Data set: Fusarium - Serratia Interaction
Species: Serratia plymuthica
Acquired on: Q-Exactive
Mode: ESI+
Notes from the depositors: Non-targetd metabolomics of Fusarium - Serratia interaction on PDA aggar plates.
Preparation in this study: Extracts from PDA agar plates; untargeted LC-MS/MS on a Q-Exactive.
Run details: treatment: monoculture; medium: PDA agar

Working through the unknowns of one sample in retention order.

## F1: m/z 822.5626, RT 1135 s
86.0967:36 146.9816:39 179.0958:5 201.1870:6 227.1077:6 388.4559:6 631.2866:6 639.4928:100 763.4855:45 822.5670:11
Probably PC 36:3;O, C44H82NO9P, as [M+Na]+. Estimated probability 0.77.
Peak assignments: 822.5670: C44H82NNaO9P+ precursor; 763.4855: C41H73NaO9P+ loss of C3H9N; 639.4928: C41H68O3P+; 227.1077: C15H15O2+; 146.9816: C2H5NaO4P+; 86.0967: C5H12N+

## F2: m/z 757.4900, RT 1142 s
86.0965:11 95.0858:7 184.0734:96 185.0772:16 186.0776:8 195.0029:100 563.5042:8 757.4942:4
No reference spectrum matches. Formula: undetermined. Low-mass fragments fit 95.0858 C7H11+, 86.0965 C5H12N+.

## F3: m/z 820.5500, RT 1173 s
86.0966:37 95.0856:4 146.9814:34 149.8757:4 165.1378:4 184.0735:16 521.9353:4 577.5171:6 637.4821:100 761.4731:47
Ion C44H80NNaO9P+, likely [M+Na]+ of C44H80NO9P; structure open. Estimated probability 0.73.
Peak assignments: 761.4731: C41H71NaO9P+ loss of C3H9N; 146.9814: C2H5NaO4P+; 95.0856: C7H11+; 86.0966: C5H12N+

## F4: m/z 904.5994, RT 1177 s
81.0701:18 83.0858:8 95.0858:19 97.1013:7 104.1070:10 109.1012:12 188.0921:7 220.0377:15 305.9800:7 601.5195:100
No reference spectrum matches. Formula: undetermined. Low-mass fragments fit 109.1012 C8H13+, 104.1070 C5H14NO+, 97.1013 C7H13+, 95.0858 C7H11+, 83.0858 C6H11+, 81.0701 C6H9+.

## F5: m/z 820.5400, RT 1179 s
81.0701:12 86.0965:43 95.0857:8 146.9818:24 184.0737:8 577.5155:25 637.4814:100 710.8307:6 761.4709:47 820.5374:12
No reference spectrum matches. Formula: undetermined. Low-mass fragments fit 95.0857 C7H11+, 86.0965 C5H12N+, 81.0701 C6H9+.

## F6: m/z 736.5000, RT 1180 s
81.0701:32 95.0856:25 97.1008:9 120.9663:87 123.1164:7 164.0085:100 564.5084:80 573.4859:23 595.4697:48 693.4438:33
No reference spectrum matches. Formula: undetermined. Low-mass fragments fit 123.1164 C9H15+, 97.1008 C7H13+, 95.0856 C7H11+, 81.0701 C6H9+.

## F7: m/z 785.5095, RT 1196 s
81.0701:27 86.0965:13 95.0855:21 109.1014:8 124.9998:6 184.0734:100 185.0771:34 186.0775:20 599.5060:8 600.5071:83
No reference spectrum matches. Formula: undetermined. Low-mass fragments fit 109.1014 C8H13+, 95.0855 C7H11+, 86.0965 C5H12N+, 81.0701 C6H9+.

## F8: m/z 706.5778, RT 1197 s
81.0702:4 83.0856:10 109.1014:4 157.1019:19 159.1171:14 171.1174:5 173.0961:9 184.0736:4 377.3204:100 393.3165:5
Ion C46H76NO4+, likely [M+NH4]+ of C46H72O4; structure open. Estimated probability 0.81.
Peak assignments: 393.3165: C28H41O+; 377.3204: C28H41+; 173.0961: C12H13O+; 171.1174: C13H15+; 159.1171: C12H15+; 157.1019: C12H13+; 83.0856: C6H11+; 81.0702: C6H9+
Structure candidates for C46H72O4 [M+NH4]+, most likely first: 0.16 CCC=CCC=CCC=CCCCCCCCC(=O)OC1CCC2(C)C3CCC4(C)C(C(C)C=CC(C)C(C)C)CCC4C34C=CC2(C1)OO4 (in silico); 0.84 not listed

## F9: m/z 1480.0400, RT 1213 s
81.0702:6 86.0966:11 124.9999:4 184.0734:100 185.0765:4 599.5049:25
Probably PE 36:4, C41H74NO8P, as [2M+H]+. Another ion of the same compound would help confirm this. Estimated probability 0.87.
Peak assignments: 184.0734: C5H15NO4P+; 86.0966: C5H12N+; 81.0702: C6H9+

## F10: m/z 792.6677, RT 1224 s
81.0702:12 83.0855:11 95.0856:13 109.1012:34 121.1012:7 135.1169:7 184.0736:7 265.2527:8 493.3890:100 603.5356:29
Ion C48H90NO7+, likely [M+NH4]+ of C48H86O7; structure open. Class: Glycerolipids. Estimated probability 0.96.
Peak assignments: 603.5356: C39H71O4+; 493.3890: C30H53O5+; 265.2527: C18H33O+; 135.1169: C10H15+; 121.1012: C9H13+; 109.1012: C8H13+; 95.0856: C7H11+; 83.0855: C6H11+; 81.0702: C6H9+

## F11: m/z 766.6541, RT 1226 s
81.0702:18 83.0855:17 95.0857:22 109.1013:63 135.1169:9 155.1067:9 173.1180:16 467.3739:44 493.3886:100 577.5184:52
Ion formula probably C46H88NO7+.
Peak assignments: 577.5184: C37H69O4+; 493.3886: C30H53O5+; 467.3739: C28H51O5+; 173.1180: C9H17O3+; 155.1067: C9H15O2+; 135.1169: C10H15+; 109.1013: C8H13+; 95.0857: C7H11+; 83.0855: C6H11+; 81.0702: C6H9+

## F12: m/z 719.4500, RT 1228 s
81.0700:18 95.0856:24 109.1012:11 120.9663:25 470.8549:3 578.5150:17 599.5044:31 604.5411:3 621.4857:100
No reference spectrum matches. Formula: undetermined. Low-mass fragments fit 109.1012 C8H13+, 95.0856 C7H11+, 81.0700 C6H9+.

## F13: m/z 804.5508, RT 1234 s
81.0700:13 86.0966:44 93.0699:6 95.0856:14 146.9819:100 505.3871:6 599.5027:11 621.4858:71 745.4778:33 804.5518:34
Tentatively the lipid PC 36:4 (C44H80NO8P, [M+Na]+). Estimated probability 0.59.
Peak assignments: 804.5518: C44H80NNaO8P+ precursor; 745.4778: C41H71NaO8P+ loss of C3H9N; 146.9819: C2H5NaO4P+; 95.0856: C7H11+; 93.0699: C7H9+; 86.0966: C5H12N+; 81.0700: C6H9+

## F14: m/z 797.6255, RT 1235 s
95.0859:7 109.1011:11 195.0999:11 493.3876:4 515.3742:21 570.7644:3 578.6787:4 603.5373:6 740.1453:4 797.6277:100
Ion formula probably C48H86NaO7+.
Peak assignments: 797.6277: C48H86NaO7+ precursor; 603.5373: C39H71O4+; 515.3742: C32H51O5+; 195.0999: C9H16NaO3+; 109.1011: C8H13+; 95.0859: C7H11+

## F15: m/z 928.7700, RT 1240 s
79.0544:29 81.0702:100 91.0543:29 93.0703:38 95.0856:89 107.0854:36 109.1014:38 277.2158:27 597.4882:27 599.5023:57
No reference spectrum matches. Formula: undetermined. Low-mass fragments fit 109.1014 C8H13+, 107.0854 C8H11+, 95.0856 C7H11+, 93.0703 C7H9+, 91.0543 C7H7+, 81.0702 C6H9+, 79.0544 C6H7+. Possible markers: 91.0543 (benzyl or tropylium).

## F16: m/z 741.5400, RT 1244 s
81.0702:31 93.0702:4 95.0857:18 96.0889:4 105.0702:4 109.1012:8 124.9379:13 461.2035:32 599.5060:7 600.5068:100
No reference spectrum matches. Formula: undetermined. Low-mass fragments fit 109.1012 C8H13+, 95.0857 C7H11+, 81.0702 C6H9+.

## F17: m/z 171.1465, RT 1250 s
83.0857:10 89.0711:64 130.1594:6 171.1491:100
Ion C9H19N2O+, likely [M+H]+ of C9H18N2O; structure open. Estimated probability 0.86.
Peak assignments: 171.1491: C9H19N2O+ precursor; 89.0711: C3H9N2O+ loss of C6H10; 83.0857: C6H11+ loss of C3H8N2O

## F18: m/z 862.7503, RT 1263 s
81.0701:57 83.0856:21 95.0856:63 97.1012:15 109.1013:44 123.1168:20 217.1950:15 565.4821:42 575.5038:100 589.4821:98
Ion C53H100NO7+, likely [M+NH4]+ of C53H96O7; structure open. Class: Glycerolipids. Estimated probability 0.95.
Peak assignments: 589.4821: C37H65O5+; 575.5038: C37H67O4+; 565.4821: C35H65O5+; 217.1950: C16H25+; 123.1168: C9H15+; 109.1013: C8H13+; 97.1012: C7H13+; 95.0856: C7H11+; 83.0856: C6H11+; 81.0701: C6H9+

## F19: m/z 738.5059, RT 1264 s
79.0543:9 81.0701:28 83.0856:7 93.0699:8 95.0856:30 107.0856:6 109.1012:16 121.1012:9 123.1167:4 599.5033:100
Probably PE 34:2, C39H74NO8P, as [M+Na]+. Another ion of the same compound would help confirm this. Estimated probability 0.79.
Peak assignments: 599.5033: C37H68NaO4+; 121.1012: C9H13+; 109.1012: C8H13+; 107.0856: C8H11+; 95.0856: C7H11+; 93.0699: C7H9+; 83.0856: C6H11+; 81.0701: C6H9+; 79.0543: C6H7+

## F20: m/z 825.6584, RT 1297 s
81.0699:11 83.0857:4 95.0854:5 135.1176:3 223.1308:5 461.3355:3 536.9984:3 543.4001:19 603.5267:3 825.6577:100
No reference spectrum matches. Formula: undetermined. Low-mass fragments fit 135.1176 C10H15+, 95.0854 C7H11+, 83.0857 C6H11+, 81.0699 C6H9+.

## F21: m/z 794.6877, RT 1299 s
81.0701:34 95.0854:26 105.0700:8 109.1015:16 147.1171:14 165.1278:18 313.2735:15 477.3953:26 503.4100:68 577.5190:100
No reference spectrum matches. Formula: undetermined. Low-mass fragments fit 165.1278 C11H17O+, 147.1171 C11H15+, 109.1015 C8H13+, 105.0700 C8H9+, 95.0854 C7H11+, 81.0701 C6H9+.

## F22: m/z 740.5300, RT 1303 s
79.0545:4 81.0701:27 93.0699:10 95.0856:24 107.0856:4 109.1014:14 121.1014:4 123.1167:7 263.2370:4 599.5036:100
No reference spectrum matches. Ranked ion formulas (unconfirmed): C41H74NO10+ 0.77. If C41H74NO10+: assigned ions: 599.5036 C39H67O4+, 263.2370 C18H31O+, 123.1167 C9H15+, 121.1014 C9H13+, 109.1014 C8H13+, 107.0856 C8H11+, 95.0856 C7H11+, 93.0699 C7H9+, 81.0701 C6H9+, 79.0545 C6H7+.

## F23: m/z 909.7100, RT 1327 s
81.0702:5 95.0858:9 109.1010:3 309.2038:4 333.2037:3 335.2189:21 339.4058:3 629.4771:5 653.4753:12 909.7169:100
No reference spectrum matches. Formula: undetermined. Low-mass fragments fit 109.1010 C8H13+, 95.0858 C7H11+, 81.0702 C6H9+.

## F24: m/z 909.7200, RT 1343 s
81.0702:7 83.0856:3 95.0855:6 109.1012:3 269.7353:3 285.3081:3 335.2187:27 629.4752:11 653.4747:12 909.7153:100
Ion formula probably C55H98NaO8+.
Peak assignments: 909.7153: C55H98NaO8+ precursor; 653.4747: C39H66NaO6+; 335.2187: C18H32NaO4+; 109.1012: C8H13+; 95.0855: C7H11+; 83.0856: C6H11+; 81.0702: C6H9+

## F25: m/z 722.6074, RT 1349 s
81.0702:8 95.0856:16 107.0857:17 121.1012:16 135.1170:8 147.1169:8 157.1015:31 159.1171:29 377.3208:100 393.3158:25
Ion formula probably C47H80NO4+. Estimated probability 0.76.
Peak assignments: 393.3158: C28H41O+; 377.3208: C28H41+; 159.1171: C12H15+; 157.1015: C12H13+; 147.1169: C11H15+; 135.1170: C10H15+; 121.1012: C9H13+; 107.0857: C8H11+; 95.0856: C7H11+; 81.0702: C6H9+

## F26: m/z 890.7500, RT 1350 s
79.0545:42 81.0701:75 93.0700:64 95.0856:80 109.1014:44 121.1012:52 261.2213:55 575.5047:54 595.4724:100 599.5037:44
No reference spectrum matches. Formula: undetermined. Low-mass fragments fit 121.1012 C9H13+, 109.1014 C8H13+, 95.0856 C7H11+, 93.0700 C7H9+, 81.0701 C6H9+, 79.0545 C6H7+.

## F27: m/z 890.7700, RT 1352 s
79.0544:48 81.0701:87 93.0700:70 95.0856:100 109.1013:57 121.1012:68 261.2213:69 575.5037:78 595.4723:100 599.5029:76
Ion formula probably C55H102NO7+.

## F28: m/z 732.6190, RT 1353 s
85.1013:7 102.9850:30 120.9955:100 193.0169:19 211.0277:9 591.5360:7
Ion formula probably C42H86NO6S+. Estimated probability 0.68.
Peak assignments: 211.0277: C6H11O6S+; 193.0169: C6H9O5S+; 120.9955: C3H5O3S+; 102.9850: C3H3O2S+; 85.1013: C6H13+
Structure candidates for C42H82O6S [M+NH4]+, most likely first: 0.12 octadecyl 3-(3-octadecoxy-3-oxopropyl)sulfonylpropanoate, CCCCCCCCCCCCCCCCCCOC(=O)CCS(=O)(=O)CCC(=O)OCCCCCCCCCCCCCCCCCC; 0.88 not listed

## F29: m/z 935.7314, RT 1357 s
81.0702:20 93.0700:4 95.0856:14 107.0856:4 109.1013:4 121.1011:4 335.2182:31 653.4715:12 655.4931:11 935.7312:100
Ion formula probably C57H100NaO8+.
Peak assignments: 935.7312: C57H100NaO8+ precursor; 335.2182: C18H32NaO4+; 121.1011: C9H13+; 109.1013: C8H13+; 107.0856: C8H11+; 95.0856: C7H11+; 93.0700: C7H9+; 81.0702: C6H9+

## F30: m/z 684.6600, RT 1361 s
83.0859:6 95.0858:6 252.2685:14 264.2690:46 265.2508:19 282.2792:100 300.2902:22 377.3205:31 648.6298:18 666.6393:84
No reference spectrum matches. Formula: undetermined. Low-mass fragments fit 95.0858 C7H11+, 83.0859 C6H11+.

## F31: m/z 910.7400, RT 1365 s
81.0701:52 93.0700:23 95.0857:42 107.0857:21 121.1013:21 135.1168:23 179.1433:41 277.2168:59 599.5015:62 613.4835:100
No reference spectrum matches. Formula: undetermined. Low-mass fragments fit 135.1168 C10H15+, 121.1013 C9H13+, 107.0857 C8H11+, 95.0857 C7H11+, 93.0700 C7H9+, 81.0701 C6H9+.

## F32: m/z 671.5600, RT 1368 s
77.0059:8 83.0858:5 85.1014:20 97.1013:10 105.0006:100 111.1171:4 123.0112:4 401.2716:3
Ion formula probably C40H79O5S+. Estimated probability 0.50.
Peak assignments: 111.1171: C8H15+; 105.0006: C3H5O2S+; 97.1013: C7H13+; 85.1014: C6H13+; 83.0858: C6H11+; 77.0059: C2H5OS+

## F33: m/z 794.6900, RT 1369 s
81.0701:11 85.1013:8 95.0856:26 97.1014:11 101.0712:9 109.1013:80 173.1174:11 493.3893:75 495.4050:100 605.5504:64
Ion formula probably C48H92NO7+.
Peak assignments: 605.5504: C39H73O4+; 495.4050: C30H55O5+; 493.3893: C30H53O5+; 173.1174: C9H17O3+; 109.1013: C8H13+; 97.1014: C7H13+; 95.0856: C7H11+; 85.1013: C6H13+; 81.0701: C6H9+

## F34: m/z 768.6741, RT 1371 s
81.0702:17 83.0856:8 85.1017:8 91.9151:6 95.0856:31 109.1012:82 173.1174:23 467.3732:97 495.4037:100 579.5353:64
Ion formula probably C46H90NO7+.
Peak assignments: 579.5353: C37H71O4+; 495.4037: C30H55O5+; 467.3732: C28H51O5+; 173.1174: C9H17O3+; 109.1012: C8H13+; 95.0856: C7H11+; 85.1017: C6H13+; 83.0856: C6H11+; 81.0702: C6H9+

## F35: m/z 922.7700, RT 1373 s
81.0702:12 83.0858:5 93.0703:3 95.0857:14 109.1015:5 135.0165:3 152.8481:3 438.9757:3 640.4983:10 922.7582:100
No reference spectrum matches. Formula: undetermined. Low-mass fragments fit 109.1015 C8H13+, 95.0857 C7H11+, 93.0703 C7H9+, 83.0858 C6H11+, 81.0702 C6H9+.

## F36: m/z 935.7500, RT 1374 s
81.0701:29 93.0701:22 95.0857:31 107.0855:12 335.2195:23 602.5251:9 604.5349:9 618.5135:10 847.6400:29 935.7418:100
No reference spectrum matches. Formula: undetermined. Low-mass fragments fit 107.0855 C8H11+, 95.0857 C7H11+, 93.0701 C7H9+, 81.0701 C6H9+.
